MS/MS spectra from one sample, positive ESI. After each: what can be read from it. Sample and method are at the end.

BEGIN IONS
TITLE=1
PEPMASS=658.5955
309.2766 100 C20H37O2+
310.2784 30
311.2901 13
195.1262 3
343.2255 2
END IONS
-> Tentative composition C39H80NO6+. Estimated probability 0.59. Observed at 12.2 min.
Candidates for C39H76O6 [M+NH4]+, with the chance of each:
- 15% CCCCCCCCC=CCCCCCCCC(=O)OCCOCCOCCOCCOCCCCCCCCCCCCC (in silico)
- 85% other

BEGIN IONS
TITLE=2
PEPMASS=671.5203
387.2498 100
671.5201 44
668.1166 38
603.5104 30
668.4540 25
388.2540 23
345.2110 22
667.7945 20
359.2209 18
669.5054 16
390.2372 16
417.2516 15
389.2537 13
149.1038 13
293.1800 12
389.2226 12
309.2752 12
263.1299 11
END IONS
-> No formula scored well. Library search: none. Observed at 12.2 min.

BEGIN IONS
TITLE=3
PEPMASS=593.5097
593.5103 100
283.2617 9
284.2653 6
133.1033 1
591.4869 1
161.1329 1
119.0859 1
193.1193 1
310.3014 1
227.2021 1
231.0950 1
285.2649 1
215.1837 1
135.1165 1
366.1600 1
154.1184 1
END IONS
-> Small ions: 135.1165 C10H15+, 119.0859 C9H11+. No formula scored well. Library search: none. Observed at 12.2 min.

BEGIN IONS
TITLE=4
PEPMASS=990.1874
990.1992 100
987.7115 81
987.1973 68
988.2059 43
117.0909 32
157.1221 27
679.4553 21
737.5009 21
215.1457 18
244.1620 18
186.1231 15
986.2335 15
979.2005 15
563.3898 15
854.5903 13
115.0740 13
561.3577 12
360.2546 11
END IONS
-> Small ions: 157.1221 C9H17O2+, 117.0909 C6H13O2+. No formula scored well. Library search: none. Observed at 12.3 min.

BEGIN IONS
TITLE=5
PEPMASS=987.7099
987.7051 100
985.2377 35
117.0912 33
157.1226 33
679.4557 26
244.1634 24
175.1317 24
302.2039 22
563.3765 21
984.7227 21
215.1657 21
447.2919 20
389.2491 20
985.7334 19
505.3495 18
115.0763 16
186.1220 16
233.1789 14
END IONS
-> Small ions: 157.1226 C9H17O2+, 117.0912 C6H13O2+. No formula scored well. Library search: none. Observed at 12.3 min.

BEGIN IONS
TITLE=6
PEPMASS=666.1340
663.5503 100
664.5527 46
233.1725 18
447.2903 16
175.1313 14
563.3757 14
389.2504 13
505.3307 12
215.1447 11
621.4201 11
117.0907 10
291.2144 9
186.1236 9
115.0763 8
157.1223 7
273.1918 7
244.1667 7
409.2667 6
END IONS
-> Small ions: 157.1223 C9H17O2+, 117.0907 C6H13O2+. No formula scored well. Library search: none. Observed at 12.3 min.

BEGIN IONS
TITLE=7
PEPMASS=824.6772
255.2311 100 C16H31O2+
824.6774 29 C52H90NO6+ (precursor)
256.2348 23
822.6004 13
822.6511 13
821.6249 13
779.5826 12
565.4166 10
133.0785 10
517.3384 9
99.0864 9
175.1492 8
177.1105 8
617.5109 8 C39H69O5+
803.5419 8
411.3572 7
755.5410 7
822.5612 7
END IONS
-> Tentative composition C52H90NO6+. Observed at 12.3 min.

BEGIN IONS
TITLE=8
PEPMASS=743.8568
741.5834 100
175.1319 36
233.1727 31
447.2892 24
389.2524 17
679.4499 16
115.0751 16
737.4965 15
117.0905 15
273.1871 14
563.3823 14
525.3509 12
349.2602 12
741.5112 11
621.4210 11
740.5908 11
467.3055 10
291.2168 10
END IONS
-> Small ions: 115.0751 C6H11O2+. No formula scored well. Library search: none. Observed at 12.4 min.

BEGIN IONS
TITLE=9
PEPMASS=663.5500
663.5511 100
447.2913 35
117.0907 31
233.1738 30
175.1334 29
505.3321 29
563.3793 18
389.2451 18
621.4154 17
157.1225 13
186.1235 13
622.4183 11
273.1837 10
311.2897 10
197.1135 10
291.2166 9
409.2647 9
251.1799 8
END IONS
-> Small ions: 157.1225 C9H17O2+, 117.0907 C6H13O2+. No formula scored well. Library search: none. Observed at 12.4 min.

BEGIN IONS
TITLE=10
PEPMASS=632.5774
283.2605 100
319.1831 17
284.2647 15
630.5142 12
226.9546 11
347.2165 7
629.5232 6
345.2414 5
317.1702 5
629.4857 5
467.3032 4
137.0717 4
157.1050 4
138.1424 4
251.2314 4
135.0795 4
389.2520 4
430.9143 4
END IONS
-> Tentative composition C37H78NO6+. A better scan would help confirm this. Observed at 12.4 min.

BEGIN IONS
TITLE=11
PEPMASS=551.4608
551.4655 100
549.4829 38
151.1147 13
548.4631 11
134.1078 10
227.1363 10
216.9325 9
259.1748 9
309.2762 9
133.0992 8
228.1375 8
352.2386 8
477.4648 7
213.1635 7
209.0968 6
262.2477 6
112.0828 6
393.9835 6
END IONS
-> Tentative composition C32H64NaO5+. This ion alone may not settle the call. Observed at 12.4 min.

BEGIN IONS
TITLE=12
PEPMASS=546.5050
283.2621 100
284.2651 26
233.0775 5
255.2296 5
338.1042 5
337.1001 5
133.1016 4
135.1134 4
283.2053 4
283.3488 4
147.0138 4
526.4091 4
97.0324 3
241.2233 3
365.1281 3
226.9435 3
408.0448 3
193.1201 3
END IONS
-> Formula candidates: C32H68NO5+, score 0.08. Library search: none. Observed at 12.5 min.

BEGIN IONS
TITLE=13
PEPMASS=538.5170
264.2669 100 C18H34N+
265.2704 23
252.2666 22 C17H34N+
282.2848 13
266.2753 11
283.2833 10
253.2795 7
82.0662 7
84.0903 6
229.1498 6
104.0069 6
190.0212 6
165.1641 6 C12H21+
337.0930 6
282.2349 5
281.2933 5
365.1287 5
90.9759 5
END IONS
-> Likely the lipid Cer 34:1;O2 (C34H67NO3, [M+H]+). A better scan would help confirm this. Estimated probability 0.72. Observed at 12.5 min.

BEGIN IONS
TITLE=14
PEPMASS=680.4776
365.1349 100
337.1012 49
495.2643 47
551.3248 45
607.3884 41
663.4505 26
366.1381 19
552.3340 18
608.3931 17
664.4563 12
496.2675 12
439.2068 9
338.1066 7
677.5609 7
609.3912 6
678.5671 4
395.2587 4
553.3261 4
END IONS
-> Tentative composition C42H67NO4P+. A better scan would help confirm this. Observed at 12.6 min.

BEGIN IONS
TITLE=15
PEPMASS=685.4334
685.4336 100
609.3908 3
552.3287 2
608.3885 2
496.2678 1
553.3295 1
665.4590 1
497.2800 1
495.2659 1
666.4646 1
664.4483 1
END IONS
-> Tentative composition C42H63NaO4P+. This ion alone may not settle the call. Observed at 12.7 min.

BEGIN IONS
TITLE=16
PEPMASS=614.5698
309.2778 100 C20H37O2+
310.2810 16
311.2894 13
611.5482 4
611.5060 4
284.2644 3
312.2888 3
303.1959 2
147.1175 2
352.2691 2
END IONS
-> Likely formula C37H72O5 ([M+NH4]+, ion C37H76NO5+). Estimated probability 0.80. Observed at 12.7 min.

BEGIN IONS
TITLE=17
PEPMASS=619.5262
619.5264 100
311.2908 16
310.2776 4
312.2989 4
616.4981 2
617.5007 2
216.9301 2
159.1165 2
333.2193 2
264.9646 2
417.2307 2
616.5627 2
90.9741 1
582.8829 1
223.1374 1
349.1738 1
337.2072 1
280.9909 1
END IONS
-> Tentative composition C37H72NaO5+. This ion alone may not settle the call. Observed at 12.7 min.

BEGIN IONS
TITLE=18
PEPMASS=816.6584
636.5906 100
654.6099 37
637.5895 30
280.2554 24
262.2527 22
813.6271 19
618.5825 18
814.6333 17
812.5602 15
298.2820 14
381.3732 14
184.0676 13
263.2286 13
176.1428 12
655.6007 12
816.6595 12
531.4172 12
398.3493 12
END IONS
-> Tentative composition C46H90NO10+. A better scan would help confirm this. Observed at 12.8 min.

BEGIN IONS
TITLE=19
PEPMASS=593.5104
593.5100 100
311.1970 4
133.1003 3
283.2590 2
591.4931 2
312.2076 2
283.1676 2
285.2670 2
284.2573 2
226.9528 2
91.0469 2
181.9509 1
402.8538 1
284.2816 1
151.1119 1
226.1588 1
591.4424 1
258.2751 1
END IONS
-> Small ions: 151.1119 C10H15O+, 133.1003 C10H13+. No formula scored well. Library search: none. Observed at 12.8 min.

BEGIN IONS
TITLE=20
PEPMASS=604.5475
255.2300 100 C16H31O2+
283.2632 20 C18H35O2+
256.2311 15
295.2030 11
291.1866 5
297.2781 5 C19H37O2+
365.1367 4
159.1169 4
337.0972 4
309.2810 4
467.3214 3
154.0991 3
233.0770 3
340.3267 3
409.2659 3
187.1313 3
120.0940 3
253.2321 3
END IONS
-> Tentative composition C35H74NO6+. Estimated probability 0.66. Observed at 12.9 min.
Candidates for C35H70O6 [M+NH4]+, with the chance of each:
- 17% CCCCCCCCCCCCCOCCOCCOCCOCCOC(=O)CCCCCCCCCCCCC (in silico)
- 83% other

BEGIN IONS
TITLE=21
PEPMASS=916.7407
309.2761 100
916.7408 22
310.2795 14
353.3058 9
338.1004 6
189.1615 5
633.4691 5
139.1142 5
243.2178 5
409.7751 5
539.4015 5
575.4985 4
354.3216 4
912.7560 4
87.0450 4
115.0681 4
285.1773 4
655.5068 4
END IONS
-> Tentative composition C59H98NO6+. A better scan would help confirm this. Observed at 12.9 min.

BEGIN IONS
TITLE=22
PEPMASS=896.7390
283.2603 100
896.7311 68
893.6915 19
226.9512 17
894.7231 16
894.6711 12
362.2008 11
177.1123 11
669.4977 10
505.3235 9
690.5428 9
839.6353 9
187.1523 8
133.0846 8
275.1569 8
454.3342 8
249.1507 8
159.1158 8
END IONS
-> Small ions: 159.1158 C12H15+. No formula scored well. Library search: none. Observed at 12.9 min.

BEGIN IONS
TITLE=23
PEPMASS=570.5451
309.2772 100 C20H37O2+
567.4865 10
310.2853 10
337.1064 9
338.1025 8
289.1716 8
87.9781 7
268.3138 7
393.3870 6
133.0813 6
184.0303 6
259.1575 6
109.1012 6 C8H13+
162.9949 6
177.1111 6
279.0552 6
105.1078 6
113.0610 5
END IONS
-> Tentative composition C35H72NO4+. A better scan would help confirm this. Estimated probability 0.73. Observed at 13.0 min.

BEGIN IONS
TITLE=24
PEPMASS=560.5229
255.2316 100 C16H31O2+
283.2622 15 C18H35O2+
256.2356 14
159.9720 4
284.2615 4
212.0023 4
96.0932 3
227.2128 3
255.1570 3
110.1028 3
558.4493 3
162.9736 3
287.0387 2
364.3550 2
END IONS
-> Likely formula C33H66O5 ([M+NH4]+, ion C33H70NO5+). A better scan would help confirm this. Estimated probability 0.86. Observed at 13.0 min.

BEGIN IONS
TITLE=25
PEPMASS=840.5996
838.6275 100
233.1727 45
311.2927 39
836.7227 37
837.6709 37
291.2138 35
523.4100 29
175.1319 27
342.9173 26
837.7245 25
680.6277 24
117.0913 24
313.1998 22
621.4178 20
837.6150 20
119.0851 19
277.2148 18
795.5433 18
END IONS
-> Mass differences fit C2H7N to 795.5433. Small ions: 119.0851 C9H11+, 117.0913 C6H13O2+. No formula scored well. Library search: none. Observed at 13.0 min.

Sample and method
Species: Homo sapiens
Mass spectrometer: maXis
Study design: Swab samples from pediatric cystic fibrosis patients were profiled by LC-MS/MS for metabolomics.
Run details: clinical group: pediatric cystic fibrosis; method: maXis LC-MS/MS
Project: Pediatric CF samples
